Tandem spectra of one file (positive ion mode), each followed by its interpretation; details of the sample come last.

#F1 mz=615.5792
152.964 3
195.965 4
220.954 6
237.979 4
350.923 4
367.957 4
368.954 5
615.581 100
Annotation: Composition C38H76N2NaO2+; not identified further. Another ion of the same compound would help confirm this. It comes off at 714 s.

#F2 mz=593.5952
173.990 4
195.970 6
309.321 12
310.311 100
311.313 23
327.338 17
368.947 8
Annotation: Ion formula probably C38H77N2O2+. This scan alone may not settle the call. It comes off at 717 s.
Ranked candidates for C38H76N2O2 [M+H]+: 33% CCCCCCCCCCCCCCCCCC(=O)NCCNC(=O)CCCCCCCCCCCCCCCCC; 67% not listed

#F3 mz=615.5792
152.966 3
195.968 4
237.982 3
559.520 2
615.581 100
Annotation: Composition C38H76N2NaO2+; not identified further. Another ion of the same compound would help confirm this. It comes off at 716 s.

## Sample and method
Source given for the study: food metagenome
Mass spectrometer: maXis
Preparation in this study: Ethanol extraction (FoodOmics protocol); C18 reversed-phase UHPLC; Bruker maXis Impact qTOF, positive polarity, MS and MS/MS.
Extract: ethanol
Material: coffee
Method: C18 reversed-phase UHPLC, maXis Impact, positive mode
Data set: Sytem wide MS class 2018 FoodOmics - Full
Keywords: GFOP, MS course project, food, beverage, tomato, tea
Repository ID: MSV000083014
